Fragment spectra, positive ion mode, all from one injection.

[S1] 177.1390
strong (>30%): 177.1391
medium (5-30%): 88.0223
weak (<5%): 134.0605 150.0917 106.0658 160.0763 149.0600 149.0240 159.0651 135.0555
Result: Ion formula probably C11H17N2+. This spectrum alone may not be enough to confirm it. Retention 117 s.

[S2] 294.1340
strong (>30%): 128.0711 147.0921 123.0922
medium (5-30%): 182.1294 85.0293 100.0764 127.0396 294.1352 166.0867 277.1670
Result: Ion formula probably C15H20NO5+. (p = 0.65). Retention 121 s.

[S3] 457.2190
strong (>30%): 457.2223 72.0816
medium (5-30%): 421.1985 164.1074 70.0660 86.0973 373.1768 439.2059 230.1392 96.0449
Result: Mass differences fit 2 H2O to 421.1985. Ion formula probably C21H33N2O9+. This ion alone may not settle the call. (p = 0.69). Retention 123 s.

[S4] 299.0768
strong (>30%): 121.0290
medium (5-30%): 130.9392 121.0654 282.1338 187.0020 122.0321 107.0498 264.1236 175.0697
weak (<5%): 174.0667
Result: Ion formula probably C13H15O8+. (p = 0.76). Retention 120 s.

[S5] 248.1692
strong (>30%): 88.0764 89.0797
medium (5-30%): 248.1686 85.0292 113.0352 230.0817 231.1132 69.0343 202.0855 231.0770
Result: Low-mass fragments fit 88.0764 C4H10NO+. Retention 121 s.

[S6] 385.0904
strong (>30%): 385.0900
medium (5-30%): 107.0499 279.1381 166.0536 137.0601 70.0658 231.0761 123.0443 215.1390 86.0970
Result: Low-mass fragments fit 123.0443 C7H7O2+, 107.0499 C7H7O+, 86.0970 C5H12N+, 70.0658 C4H8N+. Commonly read as 86.0970 (leucine or isoleucine immonium), 70.0658 (proline immonium), though other structures fit. Retention 115 s.

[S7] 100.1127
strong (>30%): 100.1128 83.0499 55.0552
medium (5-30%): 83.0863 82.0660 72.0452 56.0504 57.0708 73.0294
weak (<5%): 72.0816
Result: Mass differences fit NH3 to 83.0863, C2H7N to 55.0552. Likely formula C6H13N ([M+H]+, ion C6H14N+). Retention 120 s.

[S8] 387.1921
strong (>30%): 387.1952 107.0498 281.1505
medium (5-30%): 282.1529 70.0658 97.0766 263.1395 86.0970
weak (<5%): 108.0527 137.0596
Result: Low-mass fragments fit 107.0498 C7H7O+, 97.0766 C5H9N2+, 86.0970 C5H12N+, 70.0658 C4H8N+. Retention 125 s.

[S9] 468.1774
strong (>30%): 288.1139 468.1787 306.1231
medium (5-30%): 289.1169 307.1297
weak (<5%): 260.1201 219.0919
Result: Mass differences fit C6H12O6 to 288.1139. Ranked ion formulas (unconfirmed): C24H26N3O7+ (82% of fragment height). The first would be C24H25N3O7 as [M+H]+. Retention 124 s.

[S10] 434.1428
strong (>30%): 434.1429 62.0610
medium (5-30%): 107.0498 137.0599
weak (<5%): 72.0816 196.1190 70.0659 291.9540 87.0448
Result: Low-mass fragments fit 107.0498 C7H7O+, 72.0816 C4H10N+. Retention 127 s.

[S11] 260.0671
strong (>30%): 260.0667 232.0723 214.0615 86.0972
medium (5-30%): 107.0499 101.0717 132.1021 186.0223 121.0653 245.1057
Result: Mass differences fit CO to 232.0723, CH2O2 to 214.0615. Likely formula C12H9N3O4 ([M+H]+, ion C12H10N3O4+). Retention 121 s.

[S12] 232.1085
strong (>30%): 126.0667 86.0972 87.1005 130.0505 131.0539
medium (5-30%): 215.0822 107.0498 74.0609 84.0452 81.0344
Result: Mass differences fit NH3 to 215.0822. Assigned ions: 215.0822 C12H11N2O2+, 126.0667 C5H8N3O+, 107.0498 C7H7O+, 84.0452 C4H6NO+, 81.0344 C5H5O+, 74.0609 C3H8NO+. Likely formula C12H13N3O2 ([M+H]+, ion C12H14N3O2+). (p = 0.81). Retention 125 s.

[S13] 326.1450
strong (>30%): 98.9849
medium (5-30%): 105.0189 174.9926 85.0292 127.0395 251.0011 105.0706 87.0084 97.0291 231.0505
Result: Likely formula C12H20O9 ([M+NH4]+, ion C12H24NO9+). Much of the strong signal is not assigned to this ion. Retention 122 s.

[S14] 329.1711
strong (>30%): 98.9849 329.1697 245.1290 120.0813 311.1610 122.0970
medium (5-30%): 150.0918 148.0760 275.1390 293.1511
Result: Mass differences fit H2O to 311.1610, 2 H2O to 293.1511. Low-mass fragments fit 150.0918 C9H12NO+, 148.0760 C9H10NO+, 122.0970 C8H12N+, 120.0813 C8H10N+. Commonly read as 120.0813 (phenylalanine immonium), though other structures fit. Retention 124 s.

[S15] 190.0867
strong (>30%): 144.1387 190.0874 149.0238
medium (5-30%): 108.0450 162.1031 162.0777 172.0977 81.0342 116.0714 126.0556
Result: Ion formula C11H12NO2+; adduct and structure open. This ion alone may not settle the call. Much of the strong signal is not assigned to this ion. Retention 116 s.

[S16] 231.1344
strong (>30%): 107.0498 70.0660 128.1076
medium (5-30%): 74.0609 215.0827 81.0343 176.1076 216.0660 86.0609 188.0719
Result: Likely formula C10H18N2O4 ([M+H]+, ion C10H19N2O4+). (p = 0.76). Retention 119 s.

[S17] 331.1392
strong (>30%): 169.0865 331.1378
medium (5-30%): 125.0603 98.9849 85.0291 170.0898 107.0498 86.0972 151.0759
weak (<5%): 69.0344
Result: Mass differences fit C6H10O5 to 169.0865. Fragments: 169.0865 C9H13O3+, 151.0759 C9H11O2+, 125.0603 C7H9O2+, 107.0498 C7H7O+, 85.0291 C4H5O2+, 69.0344 C4H5O+. Likely formula C15H22O8 ([M+H]+, ion C15H23O8+). (p = 0.86). Retention 119 s.

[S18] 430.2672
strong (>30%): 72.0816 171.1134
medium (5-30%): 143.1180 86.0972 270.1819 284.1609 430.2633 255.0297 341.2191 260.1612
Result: Peaks explained: 171.1134 C8H15N2O2+, 143.1180 C7H15N2O+, 72.0816 C4H10N+. Likely formula C19H35N5O6 ([M+H]+, ion C19H36N5O6+). (p = 0.81). Retention 120 s.

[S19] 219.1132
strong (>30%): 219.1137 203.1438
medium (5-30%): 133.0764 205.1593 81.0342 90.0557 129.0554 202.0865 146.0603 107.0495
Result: Mass differences fit NH3 to 202.0865. Ion formula C12H15N2O2+; adduct and structure open. (p = 0.93). Retention 123 s.

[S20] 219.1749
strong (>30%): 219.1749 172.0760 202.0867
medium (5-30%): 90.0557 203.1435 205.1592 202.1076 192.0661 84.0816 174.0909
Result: Not annotated. Retention 116 s.

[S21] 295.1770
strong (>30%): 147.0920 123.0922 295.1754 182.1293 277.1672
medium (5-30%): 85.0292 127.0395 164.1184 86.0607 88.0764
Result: Mass differences fit H2O to 277.1672. Low-mass fragments fit 147.0920 C9H11N2+, 123.0922 C7H11N2+, 88.0764 C4H10NO+, 86.0607 C4H8NO+, 85.0292 C4H5O2+. Ranked ion formulas (unconfirmed): C14H23N4O3+ (83% of fragment height). The first would be C14H22N4O3 as [M+H]+. Retention 123 s.

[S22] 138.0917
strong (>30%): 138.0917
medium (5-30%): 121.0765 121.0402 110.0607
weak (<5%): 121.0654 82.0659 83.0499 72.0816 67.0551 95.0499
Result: Mass differences fit NH3 to 121.0654, C2H4 to 110.0607. Ion formula C8H12NO+; adduct and structure open. (p = 1.00). Retention 126 s.

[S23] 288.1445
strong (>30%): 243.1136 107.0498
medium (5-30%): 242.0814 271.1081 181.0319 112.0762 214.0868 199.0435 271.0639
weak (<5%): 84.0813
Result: Ion formula probably C13H22NO6+. This spectrum alone may not be enough to confirm it. Much of the strong signal is not assigned to this ion. Retention 125 s.

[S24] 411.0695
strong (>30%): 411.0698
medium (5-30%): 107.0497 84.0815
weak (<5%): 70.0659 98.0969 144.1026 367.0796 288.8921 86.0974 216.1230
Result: Low-mass fragments fit 144.1026 C7H14NO2+, 107.0497 C7H7O+, 98.0969 C6H12N+, 84.0815 C5H10N+, 70.0659 C4H8N+. Commonly read as 84.0815 (lysine or pipecolate immonium), 70.0659 (proline immonium), though other structures fit. Ranked ion formulas (unconfirmed): C17H19N2O6S2+ (67% of fragment height). Retention 121 s.

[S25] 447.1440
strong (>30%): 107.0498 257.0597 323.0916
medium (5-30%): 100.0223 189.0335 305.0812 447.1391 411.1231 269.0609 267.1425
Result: Mass differences fit 2 H2O to 411.1231. Fragment formulas: 323.0916 C11H19N2O7S+, 305.0812 C11H17N2O6S+, 257.0597 C10H13N2O4S+, 189.0335 C6H9N2O3S+, 107.0498 C7H7O+, 100.0223 C4H6NS+. Likely formula C18H26N2O9S ([M+H]+, ion C18H27N2O9S+). (p = 0.80). Retention 117 s.

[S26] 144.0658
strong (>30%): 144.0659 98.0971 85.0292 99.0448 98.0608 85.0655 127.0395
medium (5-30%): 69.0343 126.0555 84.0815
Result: Mass differences fit NH3 to 127.0395, CH3NO to 99.0448, CH2O2 to 98.0608, C2H5NO2 to 69.0343. Ion formula C6H10NO3+; adduct and structure open. (p = 0.99). Retention 117 s.

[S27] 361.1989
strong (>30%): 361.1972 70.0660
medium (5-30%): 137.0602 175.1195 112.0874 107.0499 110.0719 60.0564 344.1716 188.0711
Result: Low-mass fragments fit 112.0874 C5H10N3+, 110.0719 C5H8N3+, 107.0499 C7H7O+, 70.0660 C4H8N+. Commonly read as 110.0719 (histidine immonium), 70.0660 (proline immonium), though other structures fit. Ranked ion formulas (unconfirmed): C17H25N6O3+ (88% of fragment height). The first would be C17H24N6O3 as [M+H]+. Retention 127 s.

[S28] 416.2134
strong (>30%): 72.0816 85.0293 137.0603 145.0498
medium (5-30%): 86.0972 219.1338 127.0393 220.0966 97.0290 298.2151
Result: Ion formula C16H34NO11+; adduct and structure open. This scan alone may not settle the call. (p = 0.92). Retention 120 s.

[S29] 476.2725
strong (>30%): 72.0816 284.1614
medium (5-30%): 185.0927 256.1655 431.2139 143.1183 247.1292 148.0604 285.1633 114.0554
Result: Low-mass fragments fit 143.1183 C7H15N2O+, 114.0554 C5H8NO2+, 72.0816 C4H10N+. Retention 126 s.

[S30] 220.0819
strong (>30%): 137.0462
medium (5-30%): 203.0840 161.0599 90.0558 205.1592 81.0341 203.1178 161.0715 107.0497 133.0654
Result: Ion formula probably C8H14NO6+. This ion alone may not settle the call. Retention 124 s.

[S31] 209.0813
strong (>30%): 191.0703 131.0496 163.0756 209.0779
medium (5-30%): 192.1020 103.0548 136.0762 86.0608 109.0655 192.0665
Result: Mass differences fit H2O to 191.0703, CH2O2 to 163.0756. Ion formula C11H13O4+; adduct and structure open. This ion alone may not settle the call. Retention 126 s.

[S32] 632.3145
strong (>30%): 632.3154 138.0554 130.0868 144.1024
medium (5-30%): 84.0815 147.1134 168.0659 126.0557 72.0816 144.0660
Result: Peaks explained: 144.1024 C7H14NO2+, 138.0554 C7H8NO2+, 130.0868 C6H12NO2+. Likely formula C27H45N5O12 ([M+H]+, ion C27H46N5O12+). (p = 0.77). Retention 119 s.

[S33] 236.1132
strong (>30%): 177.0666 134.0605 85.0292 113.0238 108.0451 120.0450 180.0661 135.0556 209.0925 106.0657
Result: Ion formula probably C9H18NO6+. This spectrum alone may not be enough to confirm it. (p = 0.74). Retention 115 s.

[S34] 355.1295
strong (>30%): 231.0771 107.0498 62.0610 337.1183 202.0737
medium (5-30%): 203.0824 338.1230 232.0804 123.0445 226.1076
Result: Ion formula probably C19H19N2O5+. (p = 0.65). Retention 116 s.

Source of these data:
Source: Cyrtopodium glutiniferum
Acquired on: Q Exactive Plus
Preparation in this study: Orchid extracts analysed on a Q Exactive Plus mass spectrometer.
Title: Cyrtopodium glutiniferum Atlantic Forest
